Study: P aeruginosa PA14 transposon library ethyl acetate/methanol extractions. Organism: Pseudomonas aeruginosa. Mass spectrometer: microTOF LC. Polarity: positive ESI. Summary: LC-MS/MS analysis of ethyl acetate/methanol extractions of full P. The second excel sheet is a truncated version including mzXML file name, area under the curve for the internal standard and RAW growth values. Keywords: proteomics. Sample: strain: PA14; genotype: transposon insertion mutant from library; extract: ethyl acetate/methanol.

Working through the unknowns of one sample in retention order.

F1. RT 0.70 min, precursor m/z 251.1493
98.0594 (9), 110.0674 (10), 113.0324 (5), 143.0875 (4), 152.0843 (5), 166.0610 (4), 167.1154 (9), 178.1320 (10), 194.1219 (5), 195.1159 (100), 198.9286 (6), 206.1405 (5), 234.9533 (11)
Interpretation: Tentative composition C12H19N4O2+. A better scan would help confirm this. Much of the strong signal is not assigned to this ion.

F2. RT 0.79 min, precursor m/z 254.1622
70.0657 (4, C4H8N+), 98.0609 (7, C5H8NO+), 122.0978 (6, C8H12N+), 125.0688 (26), 167.1136 (47), 168.0625 (8), 168.1227 (11, C7H14N5+), 176.0042 (7), 194.1367 (6), 195.1127 (100, C10H15N2O2+), 196.1154 (20), 197.1346 (5), 198.0664 (7), 198.9195 (10), 200.9203 (4), 210.9631 (5), 234.9556 (14), 236.9493 (8)
Interpretation: Tentative composition C11H20N5O2+. A better scan would help confirm this. Estimated probability 0.67.
Chance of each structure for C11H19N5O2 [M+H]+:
Verpacamide A, NC(N)=NCCCC1NC(=O)C2CCCN2C1=O: 0.24
other: 0.76

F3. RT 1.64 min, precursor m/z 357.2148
70.0633 (13, C4H8N+), 114.0511 (7), 118.0818 (5), 129.0615 (8), 130.0456 (12), 138.9846 (9), 141.0966 (8), 146.0609 (7, C9H8NO+), 147.0737 (32), 167.0891 (6), 183.1535 (10), 185.1689 (5), 191.0963 (7), 209.0975 (5), 213.0889 (6), 214.0763 (6), 227.1040 (11), 229.1519 (5, C11H21N2O3+), 244.1303 (100), 245.1315 (19), 246.1235 (6, C13H16N3O2+), 267.0656 (8)
Interpretation: [M+H]+ of C16H28N4O5; a weak lead is Ile-Pro-Gln, CCC(C)C(N)C(=O)N1CCCC1C(=O)NC(CCC(N)=O)C(=O)O or something close to it. Estimated probability 0.52.
Chance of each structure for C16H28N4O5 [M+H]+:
Ile-Pro-Gln, CCC(C)C(N)C(=O)N1CCCC1C(=O)NC(CCC(N)=O)C(=O)O: 0.38
Leu-Pro-Gln, CC(C)CC(N)C(=O)N1CCCC1C(=O)NC(CCC(N)=O)C(=O)O: 0.20
other: 0.42

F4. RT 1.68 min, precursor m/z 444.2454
102.0824 (7), 112.0817 (6), 132.0768 (6, C4H10N3O2+), 133.0602 (8, C4H9N2O3+), 140.0705 (44, C7H10NO2+), 157.0846 (6), 158.1008 (6), 167.0772 (6), 171.1174 (7, C13H15+), 175.1178 (7, C6H15N4O2+), 184.1145 (13), 185.1033 (10, C7H13N4O2+), 186.0808 (6), 195.0820 (12, C14H11O+), 212.1066 (15, C14H14NO+), 213.0823 (11, C4H13N4O6+), 215.1404 (100), 227.0986 (6, C5H15N4O6+), 230.1164 (53, C14H16NO2+), 244.1319 (19), 252.1650 (7, C8H22N5O4+), 320.0435 (6)
Interpretation: C19H34N5O7+; most likely C19H33N5O7 as [M+H]+. No structure assigned. A better scan would help confirm this. Estimated probability 0.85.
Chance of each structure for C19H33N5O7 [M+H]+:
CC(C)C(NC(=O)C1CCCN1C(=O)C(NC(=O)C(N)CCC(N)=O)C(C)O)C(=O)O (in silico): 0.11
other: 0.89

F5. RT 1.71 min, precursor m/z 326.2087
70.0629 (15), 86.0974 (11, C5H12N+), 98.0593 (6, C5H8NO+), 116.0698 (14, C5H10NO2+), 126.0454 (6), 137.0677 (5), 153.0605 (6), 159.0320 (4), 167.1222 (6), 172.0359 (5, C5H6N3O4+), 173.1329 (5, C13H17+), 178.0315 (5), 183.1512 (13, C10H19N2O+), 190.0260 (9), 197.1178 (5, C11H17O3+), 212.8965 (7), 213.1224 (100, C10H17N2O3+), 214.1236 (8), 226.1611 (5), 238.1136 (6), 258.1007 (6), 275.0833 (5)
Interpretation: [M+H]+ of C16H27N3O4; a weak lead is Ile-Pro-Pro, CCC(C)C(N)C(=O)N1CCCC1C(=O)N1CCCC1C(=O)O or something close to it. Likely class: Polypeptides. Estimated probability 0.51.
Chance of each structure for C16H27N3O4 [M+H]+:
Ile-Pro-Pro, CCC(C)C(N)C(=O)N1CCCC1C(=O)N1CCCC1C(=O)O: 0.34
Leu-Pro-Pro, CC(C)CC(N)C(=O)N1CCCC1C(=O)N1CCCC1C(=O)O: 0.30
other: 0.36

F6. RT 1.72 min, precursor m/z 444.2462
70.0659 (6, C4H8N+), 140.0716 (39, C7H10NO2+), 147.0836 (7), 184.1054 (16), 185.0923 (22, C8H13N2O3+), 185.1733 (6), 186.0447 (6), 186.0806 (5), 186.1078 (6), 198.1273 (10, C14H16N+), 202.1243 (8, C13H16NO+), 209.0977 (9, C15H13O+), 212.1036 (6, C9H14N3O3+), 213.0851 (9), 215.1420 (100, C15H19O+), 216.1401 (12, C14H18NO+), 217.1422 (6), 230.1149 (27), 233.0668 (7), 239.1194 (9, C15H15N2O+), 244.1330 (15, C15H18NO2+), 339.1587 (5, C16H23N2O6+)
Interpretation: C19H34N5O7+; most likely C19H33N5O7 as [M+H]+. No structure assigned. Estimated probability 0.84.
Chance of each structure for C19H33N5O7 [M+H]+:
CC(C)C(NC(=O)C1CCCN1C(=O)C(NC(=O)C(N)CCC(N)=O)C(C)O)C(=O)O (in silico): 0.14
CC(C)C(NC(=O)C1CCCN1C(=O)C(CCC(N)=O)NC(=O)C(N)C(C)O)C(=O)O (in silico): 0.03
other: 0.83

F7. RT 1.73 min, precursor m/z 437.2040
136.0770 (31, C8H10NO+), 151.0484 (6, C7H7N2O2+), 160.0464 (7), 161.0883 (7), 166.0856 (9, C9H12NO2+), 190.0845 (10), 203.1030 (100, C8H15N2O4+), 204.1319 (5, C8H18N3O3+), 207.1145 (17), 216.1535 (6), 227.0823 (7, C13H11N2O2+), 241.1046 (8), 259.1155 (11, C12H19O6+), 264.1053 (7, C10H18NO7+), 322.1453 (7), 335.0627 (7), 412.0946 (6)
Interpretation: C20H29N4O7+; most likely C20H28N4O7 as [M+H]+. No structure assigned. A better scan would help confirm this. Estimated probability 0.86.
Chance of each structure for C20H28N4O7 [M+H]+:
CC(N)C(=O)NC(Cc1ccc(O)cc1)C(=O)N1CCCC1C(=O)NC(CO)C(=O)O (in silico): 0.17
other: 0.83

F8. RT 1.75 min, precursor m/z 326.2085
70.0632 (13), 86.0874 (5), 98.0592 (6, C5H8NO+), 116.0711 (11, C5H10NO2+), 146.0274 (5), 163.0273 (5), 183.1511 (8, C10H19N2O+), 213.1221 (100, C10H17N2O3+), 214.1221 (14, C14H16NO+)
Interpretation: [M+H]+ of C16H27N3O4; a weak lead is Ile-Pro-Pro, CCC(C)C(N)C(=O)N1CCCC1C(=O)N1CCCC1C(=O)O or something close to it. Likely class: Polypeptides. A better scan would help confirm this. Estimated probability 0.51.
Chance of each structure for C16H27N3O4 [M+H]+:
Ile-Pro-Pro, CCC(C)C(N)C(=O)N1CCCC1C(=O)N1CCCC1C(=O)O: 0.31
Leu-Pro-Pro, CC(C)CC(N)C(=O)N1CCCC1C(=O)N1CCCC1C(=O)O: 0.27
other: 0.42

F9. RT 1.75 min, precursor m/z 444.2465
70.0604 (10), 86.0961 (11, C5H12N+), 110.0701 (11, C5H8N3+), 129.8519 (10), 133.0601 (13, C4H9N2O3+), 140.0708 (51, C7H10NO2+), 147.0749 (10), 183.0757 (9, C8H11N2O3+), 184.1121 (46, C13H14N+), 185.0952 (26, C13H13O+), 185.1707 (18), 212.1082 (14, C14H14NO+), 213.0863 (61, C9H13N2O4+), 215.1405 (100), 216.1369 (10, C14H18NO+), 217.1209 (12), 227.1127 (9), 230.1139 (83, C9H16N3O4+), 231.1276 (14), 232.1137 (12, C17H14N+), 244.1302 (50), 358.1637 (9)
Interpretation: C19H34N5O7+; most likely C19H33N5O7 as [M+H]+. No structure assigned. A better scan would help confirm this. Estimated probability 0.83.

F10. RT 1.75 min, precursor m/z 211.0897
103.0506 (4), 103.9779 (3), 110.0684 (18), 136.0842 (5), 139.1348 (5), 142.0556 (4), 153.0524 (4), 154.0713 (4), 156.0795 (4, C11H10N+), 162.1008 (3), 167.0560 (4), 168.0660 (45), 169.0741 (11, C11H9N2+), 181.0844 (4), 182.0832 (11), 183.0911 (43, C12H11N2+), 184.1034 (4), 192.0712 (4), 193.0749 (3, C13H9N2+), 196.0641 (42), 196.9238 (4), 211.0857 (100, precursor)
Interpretation: Likely Pyocyanin, C[n+]1c2ccccc2nc2c([O-])cccc21 (C13H10N2O, [M+H]+). Likely class: Diazanaphthalenes. Estimated probability 0.86.
Chance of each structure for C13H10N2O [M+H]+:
Pyocyanin, C[n+]1c2ccccc2nc2c([O-])cccc21: 0.86
other: 0.14

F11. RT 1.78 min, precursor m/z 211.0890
70.0658 (8), 83.0598 (5), 93.0440 (4, C5H5N2+), 102.0436 (5), 112.0247 (5), 151.0873 (4), 154.0712 (4), 162.1008 (5), 168.0685 (100), 169.0706 (26), 177.0544 (4), 179.0578 (5), 181.0716 (11), 182.0769 (4), 183.0931 (30, C12H11N2+), 184.0931 (4), 193.0773 (11, C13H9N2+), 196.0617 (35), 197.0631 (9), 211.0882 (71, precursor)
Interpretation: Likely Pyocyanin, C[n+]1c2ccccc2nc2c([O-])cccc21 (C13H10N2O, [M+H]+). Likely class: Diazanaphthalenes. Estimated probability 0.87.
Chance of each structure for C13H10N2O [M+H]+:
Pyocyanin, C[n+]1c2ccccc2nc2c([O-])cccc21: 0.87
other: 0.13

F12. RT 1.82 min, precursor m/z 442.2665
70.0635 (5, C4H8N+), 86.0941 (13), 133.0578 (4), 147.0753 (7, C5H11N2O3+), 155.1071 (5, C9H15O2+), 173.1260 (8), 183.1506 (4, C10H19N2O+), 185.1646 (13, C10H21N2O+), 213.0961 (25), 214.0910 (5), 227.1031 (5, C10H15N2O4+), 230.1137 (100, C9H16N3O4+), 231.1173 (18), 244.1294 (7, C10H18N3O4+)
Interpretation: C20H36N5O6+; most likely C20H35N5O6 as [M+H]+. No structure assigned. Estimated probability 0.89.
Chance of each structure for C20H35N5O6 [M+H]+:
CCC(C)C(N)C(=O)NC(C(=O)N1CCCC1C(=O)NC(CC(N)=O)C(=O)O)C(C)C (in silico): 0.08
CC(C)CC(N)C(=O)NC(C(=O)N1CCCC1C(=O)NC(CC(N)=O)C(=O)O)C(C)C (in silico): 0.04
other: 0.88

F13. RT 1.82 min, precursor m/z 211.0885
110.0702 (6), 142.0598 (4), 145.0688 (4), 167.0737 (4), 168.0687 (91), 169.0742 (13), 181.0732 (7), 182.0756 (10), 183.0901 (33, C12H11N2+), 184.0917 (8), 193.0751 (4, C13H9N2+), 196.0646 (66), 197.0675 (10), 211.0871 (100, precursor)
Interpretation: Likely Pyocyanin, C[n+]1c2ccccc2nc2c([O-])cccc21 (C13H10N2O, [M+H]+). Likely class: Diazanaphthalenes. Estimated probability 0.88.
Chance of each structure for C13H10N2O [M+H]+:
Pyocyanin, C[n+]1c2ccccc2nc2c([O-])cccc21: 0.88
other: 0.12

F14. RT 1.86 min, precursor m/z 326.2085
70.0641 (11, C4H8N+), 86.0903 (7), 98.0630 (7), 116.0737 (9), 120.0745 (11), 124.0780 (8), 130.0482 (6, C5H8NO3+), 142.0294 (6), 154.0397 (7), 171.1340 (7), 178.1333 (7, C10H16N3+), 183.1454 (26), 190.0228 (7), 197.1259 (10), 211.1426 (12, C11H19N2O2+), 213.1254 (100), 214.1299 (21), 226.1513 (6), 229.1422 (8, C12H21O4+), 272.1729 (8), 307.1871 (7), 322.1793 (6)
Interpretation: Tentative composition C16H28N3O4+. Estimated probability 0.63.
Chance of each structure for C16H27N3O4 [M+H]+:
Ile-Pro-Pro, CCC(C)C(N)C(=O)N1CCCC1C(=O)N1CCCC1C(=O)O: 0.34
Leu-Pro-Pro, CC(C)CC(N)C(=O)N1CCCC1C(=O)N1CCCC1C(=O)O: 0.22
other: 0.44

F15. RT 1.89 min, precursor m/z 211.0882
110.0704 (8), 156.0769 (3), 168.0685 (75), 169.0714 (10), 182.0800 (4), 183.0917 (27, C12H11N2+), 184.0898 (5), 196.0629 (36), 197.0691 (6), 211.0867 (100, precursor)
Interpretation: Likely Pyocyanin, C[n+]1c2ccccc2nc2c([O-])cccc21 (C13H10N2O, [M+H]+). Likely class: Diazanaphthalenes. Estimated probability 0.89.
Chance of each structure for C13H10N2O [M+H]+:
Pyocyanin, C[n+]1c2ccccc2nc2c([O-])cccc21: 0.89
other: 0.11

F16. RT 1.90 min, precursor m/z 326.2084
70.0624 (12), 84.0796 (5, C5H10N+), 86.1021 (5), 97.0394 (5, C4H5N2O+), 98.0592 (5, C5H8NO+), 116.0748 (7), 130.0845 (5, C6H12NO2+), 143.1025 (6), 147.0331 (5), 155.0778 (5), 156.0796 (5, C11H10N+), 172.0436 (9), 175.1177 (5), 186.0199 (5), 198.1295 (4, C14H16N+), 202.0697 (5), 208.1584 (5), 213.1236 (100, C10H17N2O3+), 214.1219 (12, C14H16NO+), 225.1746 (5), 229.1519 (11), 309.1677 (5)
Interpretation: C16H28N3O4+; most likely C16H27N3O4 as [M+H]+. No structure assigned. Estimated probability 0.75.
Chance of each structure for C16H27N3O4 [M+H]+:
Ile-Pro-Pro, CCC(C)C(N)C(=O)N1CCCC1C(=O)N1CCCC1C(=O)O: 0.38
Leu-Pro-Pro, CC(C)CC(N)C(=O)N1CCCC1C(=O)N1CCCC1C(=O)O: 0.24
other: 0.38

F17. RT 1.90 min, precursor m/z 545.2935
119.0842 (8, C9H11+), 153.1053 (9), 169.0601 (4, C7H9N2O3+), 171.1174 (6, C13H15+), 181.0907 (5), 195.0802 (5, C14H11O+), 199.1050 (5, C4H15N4O5+), 202.1233 (6, C13H16NO+), 213.1048 (4), 215.1417 (100), 216.1432 (10), 230.1153 (74), 231.1183 (9), 241.1538 (6, C12H21N2O3+), 252.1255 (6), 298.1728 (7), 314.1413 (6, C11H24NO9+), 316.1873 (18), 331.1663 (15), 527.2762 (5, C23H39N6O8+)
Interpretation: C23H41N6O9+; most likely C23H40N6O9 as [M+H]+. No structure assigned. Likely class: Carboxylic acids and derivatives. A better scan would help confirm this. Estimated probability 0.87.
Chance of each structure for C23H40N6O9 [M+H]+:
CC(C)C(NC(=O)C1CCCN1C(=O)C(NC(=O)C(CCC(N)=O)NC(=O)C(N)C(C)O)C(C)O)C(=O)O (in silico): 0.15
other: 0.85

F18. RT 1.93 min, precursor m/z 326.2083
70.0633 (6, C4H8N+), 84.0385 (7), 84.0811 (7, C5H10N+), 86.0950 (5, C5H12N+), 116.0719 (13, C5H10NO2+), 136.1171 (5), 146.0298 (8), 166.0934 (6), 183.1463 (16), 190.0335 (9), 211.1445 (6, C11H19N2O2+), 213.1227 (100, C10H17N2O3+), 214.1267 (8), 249.0868 (4), 290.1364 (5)
Interpretation: [M+H]+ of C16H27N3O4; a weak lead is Ile-Pro-Pro, CCC(C)C(N)C(=O)N1CCCC1C(=O)N1CCCC1C(=O)O or something close to it. Likely class: Polypeptides. Estimated probability 0.51.
Chance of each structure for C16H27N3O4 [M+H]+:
Ile-Pro-Pro, CCC(C)C(N)C(=O)N1CCCC1C(=O)N1CCCC1C(=O)O: 0.34
Leu-Pro-Pro, CC(C)CC(N)C(=O)N1CCCC1C(=O)N1CCCC1C(=O)O: 0.30
other: 0.36

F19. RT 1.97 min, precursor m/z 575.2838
70.0616 (35), 110.0701 (12, C5H8N3+), 120.0810 (19, C8H10N+), 193.0925 (14, C5H13N4O4+), 198.1203 (36), 199.1099 (21), 215.1445 (12, C15H19O+), 216.0951 (31), 217.1295 (82, C8H17N4O3+), 226.1192 (50, C10H16N3O3+), 227.1202 (22), 230.1078 (13), 231.1048 (12), 245.1269 (64), 248.0719 (15, C16H10NO2+), 271.1115 (12), 328.1556 (12, C19H22NO4+), 331.1645 (100), 399.1794 (13), 428.2115 (91), 429.2142 (31), 470.2280 (17)
Interpretation: [M+H]+ of C27H38N6O8; a weak lead is NC(=O)CCC(NC(=O)C1CCCN1C(=O)C1CCCN1C(=O)C(N)Cc1ccccc1)C(=O)NC(CO)C(=O)O or something close to it. A better scan would help confirm this. Estimated probability 0.50.
Chance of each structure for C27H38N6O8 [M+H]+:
NC(=O)CCC(NC(=O)C1CCCN1C(=O)C1CCCN1C(=O)C(N)Cc1ccccc1)C(=O)NC(CO)C(=O)O: 0.50
other: 0.50

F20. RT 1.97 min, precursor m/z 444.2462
72.0753 (5), 86.0961 (9, C5H12N+), 130.0424 (13), 147.0768 (56, C5H11N2O3+), 173.1302 (16, C8H17N2O2+), 174.1319 (6), 186.1761 (7), 194.0414 (6, C4H8N3O6+), 195.1261 (6), 197.1174 (9, C11H17O3+), 213.0960 (6), 215.1400 (6, C10H19N2O3+), 227.1052 (7), 230.1078 (14), 231.1006 (19, C14H15O3+), 237.1088 (6, C8H17N2O6+), 244.1302 (100), 245.1291 (14), 263.1111 (5, C11H19O7+), 282.1577 (6), 326.1726 (5, C15H24N3O5+), 382.2096 (9, C17H28N5O5+)
Interpretation: C19H34N5O7+; most likely C19H33N5O7 as [M+H]+. No structure assigned. A better scan would help confirm this. Estimated probability 0.88.
Chance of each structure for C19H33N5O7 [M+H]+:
CC(C)C(NC(=O)C(N)C(C)O)C(=O)N1CCCC1C(=O)NC(CCC(N)=O)C(=O)O (in silico): 0.06
CCC(C)C(NC(=O)C(N)CO)C(=O)N1CCCC1C(=O)NC(CCC(N)=O)C(=O)O (in silico): 0.04
other: 0.90

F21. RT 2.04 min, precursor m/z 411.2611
116.0712 (17, C5H10NO2+), 120.0709 (4), 136.0694 (4), 153.1011 (5, C8H13N2O+), 171.1521 (11), 197.1279 (5, C10H17N2O2+), 213.1228 (100, C10H17N2O3+), 214.1279 (16), 229.1615 (4), 267.1175 (4), 282.1046 (5), 310.1707 (5)
Interpretation: C20H35N4O5+; most likely C20H34N4O5 as [M+H]+. No structure assigned. Estimated probability 0.82.
Chance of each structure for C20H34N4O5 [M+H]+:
CC(C)C(N)C(=O)NC(C(=O)N1CCCC1C(=O)N1CCCC1C(=O)O)C(C)C: 0.43
other: 0.57

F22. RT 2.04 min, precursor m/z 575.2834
70.0658 (39, C4H8N+), 120.0779 (15), 167.1070 (11, C10H15O2+), 187.1081 (28, C8H15N2O3+), 202.1512 (11), 215.1445 (14, C15H19O+), 217.1308 (76), 226.1190 (60, C10H16N3O3+), 229.1554 (19, C11H21N2O3+), 230.1154 (27), 245.1313 (100), 248.0922 (12), 304.1003 (13), 323.1679 (24), 324.1616 (11), 331.1598 (90), 340.1451 (11, C10H22N5O8+), 343.2320 (11), 404.2003 (13), 428.2139 (97), 429.2179 (26), 559.9846 (11)
Interpretation: [M+H]+ of C27H38N6O8; a weak lead is NC(=O)CCC(NC(=O)C1CCCN1C(=O)C1CCCN1C(=O)C(N)Cc1ccccc1)C(=O)NC(CO)C(=O)O or something close to it. Likely class: Polypeptides. A better scan would help confirm this. Estimated probability 0.62.
Chance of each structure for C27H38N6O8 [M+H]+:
NC(=O)CCC(NC(=O)C1CCCN1C(=O)C1CCCN1C(=O)C(N)Cc1ccccc1)C(=O)NC(CO)C(=O)O: 0.62
other: 0.38
